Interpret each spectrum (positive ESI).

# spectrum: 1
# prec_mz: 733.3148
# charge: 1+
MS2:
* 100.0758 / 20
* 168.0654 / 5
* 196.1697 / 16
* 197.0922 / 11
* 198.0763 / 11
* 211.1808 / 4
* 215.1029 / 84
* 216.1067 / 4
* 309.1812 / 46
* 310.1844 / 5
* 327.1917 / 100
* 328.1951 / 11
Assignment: Fragments with one fitting formula: 100.0758 C5H10NO+. Formula candidates: C31H49N4O16+, score 0.18. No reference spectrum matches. Observed at 225 s.

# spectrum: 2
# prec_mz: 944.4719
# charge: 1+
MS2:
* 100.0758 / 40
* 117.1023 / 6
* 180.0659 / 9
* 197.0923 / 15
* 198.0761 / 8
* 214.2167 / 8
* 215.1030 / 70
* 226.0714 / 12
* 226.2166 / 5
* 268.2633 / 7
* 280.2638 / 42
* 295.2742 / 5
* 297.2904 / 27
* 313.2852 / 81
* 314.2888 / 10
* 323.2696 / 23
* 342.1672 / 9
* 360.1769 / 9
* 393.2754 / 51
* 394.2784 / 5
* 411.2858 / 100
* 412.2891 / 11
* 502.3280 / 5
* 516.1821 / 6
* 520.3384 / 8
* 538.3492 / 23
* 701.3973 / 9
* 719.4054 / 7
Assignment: Fragments with one fitting formula: 117.1023 C5H13N2O+, 100.0758 C5H10NO+. No formula scored well. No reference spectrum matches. Observed at 351 s.

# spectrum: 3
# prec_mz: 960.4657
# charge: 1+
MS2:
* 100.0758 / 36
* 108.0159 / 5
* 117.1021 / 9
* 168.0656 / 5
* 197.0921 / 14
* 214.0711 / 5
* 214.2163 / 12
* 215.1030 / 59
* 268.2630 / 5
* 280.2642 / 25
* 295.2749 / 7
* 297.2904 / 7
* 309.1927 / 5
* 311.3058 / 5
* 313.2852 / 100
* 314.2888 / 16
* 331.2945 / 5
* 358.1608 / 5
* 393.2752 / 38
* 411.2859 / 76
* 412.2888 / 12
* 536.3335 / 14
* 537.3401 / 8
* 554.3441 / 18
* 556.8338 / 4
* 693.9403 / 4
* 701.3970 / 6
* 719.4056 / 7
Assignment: Fragments with one fitting formula: 117.1021 C5H13N2O+, 100.0758 C5H10NO+. No formula scored well. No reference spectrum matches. Observed at 354 s.

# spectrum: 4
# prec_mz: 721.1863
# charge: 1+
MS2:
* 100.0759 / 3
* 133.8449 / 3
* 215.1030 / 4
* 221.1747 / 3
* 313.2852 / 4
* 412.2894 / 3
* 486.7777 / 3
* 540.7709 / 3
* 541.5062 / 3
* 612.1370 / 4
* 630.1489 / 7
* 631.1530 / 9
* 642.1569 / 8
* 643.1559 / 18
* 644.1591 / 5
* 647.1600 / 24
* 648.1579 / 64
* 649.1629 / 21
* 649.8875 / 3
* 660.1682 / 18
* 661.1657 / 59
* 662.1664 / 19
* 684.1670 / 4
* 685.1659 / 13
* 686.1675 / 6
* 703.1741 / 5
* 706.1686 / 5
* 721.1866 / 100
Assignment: Mass differences fit 2 H2O to 685.1659, C2H4O2 to 661.1657. Fragments with one fitting formula: 100.0759 C5H10NO+. No formula scored well. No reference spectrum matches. Observed at 357 s.

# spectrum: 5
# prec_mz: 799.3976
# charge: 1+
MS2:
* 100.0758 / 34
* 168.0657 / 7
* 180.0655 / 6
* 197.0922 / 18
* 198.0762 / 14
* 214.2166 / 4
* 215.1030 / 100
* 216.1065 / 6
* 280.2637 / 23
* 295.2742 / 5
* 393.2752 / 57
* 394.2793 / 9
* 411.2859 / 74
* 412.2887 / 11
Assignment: Fragments with one fitting formula: 168.0657 C8H10NO3+, 100.0758 C5H10NO+. No formula scored well. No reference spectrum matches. Observed at 390 s.

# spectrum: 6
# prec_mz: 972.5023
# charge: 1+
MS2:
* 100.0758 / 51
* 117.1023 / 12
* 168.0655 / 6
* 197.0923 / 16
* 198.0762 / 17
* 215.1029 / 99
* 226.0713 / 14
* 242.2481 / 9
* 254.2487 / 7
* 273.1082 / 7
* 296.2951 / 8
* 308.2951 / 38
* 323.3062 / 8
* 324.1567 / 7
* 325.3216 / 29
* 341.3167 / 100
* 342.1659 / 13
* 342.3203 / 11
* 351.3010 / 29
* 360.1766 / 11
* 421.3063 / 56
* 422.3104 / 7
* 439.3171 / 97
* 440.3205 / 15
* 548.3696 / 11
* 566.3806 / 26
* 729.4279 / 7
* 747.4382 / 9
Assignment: Fragments with one fitting formula: 168.0655 C8H10NO3+, 117.1023 C5H13N2O+, 100.0758 C5H10NO+. No formula scored well. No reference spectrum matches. Observed at 396 s.

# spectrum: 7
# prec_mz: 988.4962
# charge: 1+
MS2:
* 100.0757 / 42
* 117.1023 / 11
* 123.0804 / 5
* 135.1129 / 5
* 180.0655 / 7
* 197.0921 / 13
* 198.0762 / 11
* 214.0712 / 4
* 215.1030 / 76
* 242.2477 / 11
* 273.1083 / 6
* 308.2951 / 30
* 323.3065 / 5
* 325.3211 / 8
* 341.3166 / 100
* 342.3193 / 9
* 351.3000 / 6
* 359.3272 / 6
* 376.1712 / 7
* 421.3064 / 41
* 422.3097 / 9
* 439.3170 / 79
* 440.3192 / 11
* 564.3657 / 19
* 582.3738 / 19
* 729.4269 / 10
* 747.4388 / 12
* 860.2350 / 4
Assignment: Fragments with one fitting formula: 135.1129 C5H15N2O2+, 117.1023 C5H13N2O+, 100.0757 C5H10NO+. No formula scored well. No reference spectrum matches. Observed at 400 s.

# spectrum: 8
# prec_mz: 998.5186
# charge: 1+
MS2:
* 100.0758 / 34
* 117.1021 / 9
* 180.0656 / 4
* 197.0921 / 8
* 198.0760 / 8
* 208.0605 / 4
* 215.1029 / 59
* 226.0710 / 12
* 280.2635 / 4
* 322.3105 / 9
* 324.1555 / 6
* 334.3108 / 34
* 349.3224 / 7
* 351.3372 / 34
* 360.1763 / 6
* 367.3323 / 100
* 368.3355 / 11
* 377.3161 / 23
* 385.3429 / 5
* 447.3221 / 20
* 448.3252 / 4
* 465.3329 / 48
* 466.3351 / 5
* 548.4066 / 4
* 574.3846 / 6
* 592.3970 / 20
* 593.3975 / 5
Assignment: Fragments with one fitting formula: 117.1021 C5H13N2O+, 100.0758 C5H10NO+. No formula scored well. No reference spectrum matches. Observed at 407 s.

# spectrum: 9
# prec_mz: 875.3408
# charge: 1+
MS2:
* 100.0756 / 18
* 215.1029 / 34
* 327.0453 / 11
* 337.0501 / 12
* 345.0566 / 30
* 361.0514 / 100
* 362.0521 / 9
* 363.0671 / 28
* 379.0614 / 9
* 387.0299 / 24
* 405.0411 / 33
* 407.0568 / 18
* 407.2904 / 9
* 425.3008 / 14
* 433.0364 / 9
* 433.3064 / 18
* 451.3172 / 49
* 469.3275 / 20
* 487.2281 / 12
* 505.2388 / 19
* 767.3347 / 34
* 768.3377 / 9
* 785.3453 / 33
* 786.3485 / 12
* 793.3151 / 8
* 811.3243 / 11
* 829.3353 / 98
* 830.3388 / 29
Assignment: Mass differences fit CH2O2 to 829.3353, CH2O2 + H2O to 811.3243. Fragments with one fitting formula: 100.0756 C5H10NO+. No formula scored well. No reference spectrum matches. Observed at 409 s.

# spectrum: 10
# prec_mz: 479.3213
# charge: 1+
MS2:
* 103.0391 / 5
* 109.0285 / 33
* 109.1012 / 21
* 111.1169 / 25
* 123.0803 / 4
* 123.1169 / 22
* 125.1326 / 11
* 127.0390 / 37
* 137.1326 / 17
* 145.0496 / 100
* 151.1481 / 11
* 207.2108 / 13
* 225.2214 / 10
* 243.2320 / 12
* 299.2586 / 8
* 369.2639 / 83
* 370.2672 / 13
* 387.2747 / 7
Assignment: Fragments: 369.2639 C21H37O5+, 145.0496 C6H9O4+. Likely formula C24H46O9 ([M+H]+, ion C24H47O9+). Observed at 413 s.

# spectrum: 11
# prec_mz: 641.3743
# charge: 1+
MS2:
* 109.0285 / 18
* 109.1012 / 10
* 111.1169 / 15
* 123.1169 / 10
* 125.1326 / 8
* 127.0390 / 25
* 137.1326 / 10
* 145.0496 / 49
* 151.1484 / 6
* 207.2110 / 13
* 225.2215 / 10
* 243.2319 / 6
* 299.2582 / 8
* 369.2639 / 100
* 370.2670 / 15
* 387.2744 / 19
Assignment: Assigned ions: 369.2639 C21H37O5+, 145.0496 C6H9O4+, 127.0390 C6H7O3+. Likely formula C30H56O14 ([M+H]+, ion C30H57O14+). Observed at 414 s.

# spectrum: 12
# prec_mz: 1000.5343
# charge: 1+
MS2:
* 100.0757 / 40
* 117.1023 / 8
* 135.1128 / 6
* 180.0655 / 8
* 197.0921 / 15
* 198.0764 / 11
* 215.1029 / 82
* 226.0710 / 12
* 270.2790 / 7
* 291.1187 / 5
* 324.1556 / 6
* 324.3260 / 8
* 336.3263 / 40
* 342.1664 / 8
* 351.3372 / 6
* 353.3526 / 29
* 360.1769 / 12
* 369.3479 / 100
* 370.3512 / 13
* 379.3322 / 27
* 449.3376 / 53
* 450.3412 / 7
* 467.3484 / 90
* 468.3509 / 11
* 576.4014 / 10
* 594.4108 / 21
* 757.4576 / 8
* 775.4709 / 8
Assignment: Fragments with one fitting formula: 135.1128 C5H15N2O2+, 117.1023 C5H13N2O+, 100.0757 C5H10NO+. No formula scored well. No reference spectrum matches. Observed at 426 s.

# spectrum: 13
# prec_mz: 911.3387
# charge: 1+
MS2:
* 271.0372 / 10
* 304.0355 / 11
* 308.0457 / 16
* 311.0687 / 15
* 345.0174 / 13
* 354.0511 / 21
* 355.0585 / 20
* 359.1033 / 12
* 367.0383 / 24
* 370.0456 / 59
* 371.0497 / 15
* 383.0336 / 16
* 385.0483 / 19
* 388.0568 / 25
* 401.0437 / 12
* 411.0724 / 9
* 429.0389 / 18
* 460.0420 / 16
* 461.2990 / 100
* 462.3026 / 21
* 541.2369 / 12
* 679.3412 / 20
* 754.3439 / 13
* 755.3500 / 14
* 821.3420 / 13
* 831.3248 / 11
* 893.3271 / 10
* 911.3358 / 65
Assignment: Mass differences fit H2O to 893.3271. No formula scored well. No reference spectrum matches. Observed at 426 s.

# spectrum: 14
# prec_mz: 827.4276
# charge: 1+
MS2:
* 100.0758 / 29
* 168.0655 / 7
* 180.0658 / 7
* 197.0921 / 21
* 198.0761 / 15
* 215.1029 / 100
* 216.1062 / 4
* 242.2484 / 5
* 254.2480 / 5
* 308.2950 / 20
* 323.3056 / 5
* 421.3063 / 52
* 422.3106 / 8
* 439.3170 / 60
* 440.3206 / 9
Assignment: Fragments with one fitting formula: 168.0655 C8H10NO3+, 100.0758 C5H10NO+. No formula scored well. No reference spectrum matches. Observed at 427 s.

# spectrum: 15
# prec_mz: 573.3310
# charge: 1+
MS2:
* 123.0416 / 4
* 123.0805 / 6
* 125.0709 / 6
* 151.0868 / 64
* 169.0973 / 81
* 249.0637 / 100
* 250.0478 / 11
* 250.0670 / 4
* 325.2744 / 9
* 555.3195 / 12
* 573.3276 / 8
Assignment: Mass differences fit H2O to 555.3195. Fragments with one fitting formula: 169.0973 C8H13N2O2+, 151.0868 C8H11N2O+, 125.0709 C6H9N2O+, 123.0805 C8H11O+. No formula scored well. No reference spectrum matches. Observed at 430 s.

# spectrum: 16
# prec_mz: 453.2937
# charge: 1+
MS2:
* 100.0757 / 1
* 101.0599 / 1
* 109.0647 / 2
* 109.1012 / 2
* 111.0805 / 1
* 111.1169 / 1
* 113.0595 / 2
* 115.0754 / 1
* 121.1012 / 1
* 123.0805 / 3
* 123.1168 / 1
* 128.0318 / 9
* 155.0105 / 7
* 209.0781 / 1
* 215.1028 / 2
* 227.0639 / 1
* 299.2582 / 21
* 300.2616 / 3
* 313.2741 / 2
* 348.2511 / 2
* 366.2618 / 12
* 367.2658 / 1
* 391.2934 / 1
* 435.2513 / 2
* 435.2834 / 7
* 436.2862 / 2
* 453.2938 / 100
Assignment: Mass differences fit H2O to 435.2834. Main product ions: 435.2834 C22H40N2NaO5+, 366.2618 C19H37NNaO4+, 299.2582 C18H35O3+, 128.0318 C3H7NNaO3+. Best ion formula, uncertain: C22H42N2NaO6+. Class: Carboxylic acids and derivatives. Observed at 440 s.

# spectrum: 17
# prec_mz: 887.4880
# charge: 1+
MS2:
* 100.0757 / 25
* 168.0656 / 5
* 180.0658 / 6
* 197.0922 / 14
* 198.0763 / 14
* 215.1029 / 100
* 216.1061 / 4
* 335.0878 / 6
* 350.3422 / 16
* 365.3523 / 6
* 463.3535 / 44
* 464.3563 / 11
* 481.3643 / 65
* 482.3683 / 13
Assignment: Fragments with one fitting formula: 168.0656 C8H10NO3+, 100.0757 C5H10NO+. No formula scored well. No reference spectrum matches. Observed at 455 s.

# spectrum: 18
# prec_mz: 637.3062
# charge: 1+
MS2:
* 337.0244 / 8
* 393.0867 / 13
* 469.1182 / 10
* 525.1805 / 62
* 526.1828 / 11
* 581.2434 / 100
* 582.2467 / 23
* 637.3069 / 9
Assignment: Mass differences fit C4H8 to 581.2434. Formula candidates: C27H50NaO15+, score 0.24. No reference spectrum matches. Observed at 496 s.

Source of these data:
Species: Herbiconiux sp. YR403
MS platform: Q Exactive
Study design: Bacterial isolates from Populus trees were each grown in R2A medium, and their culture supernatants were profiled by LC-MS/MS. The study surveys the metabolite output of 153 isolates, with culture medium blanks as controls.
Material: culture supernatant
Medium: R2A
Method: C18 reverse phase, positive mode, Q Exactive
Strain: Herbiconiux sp. YR403
Extract: methanol-water (1:1)
Project: Populus trees 153 microbial isolates
Keywords: Populus tree, Plant-microbiome
Accession: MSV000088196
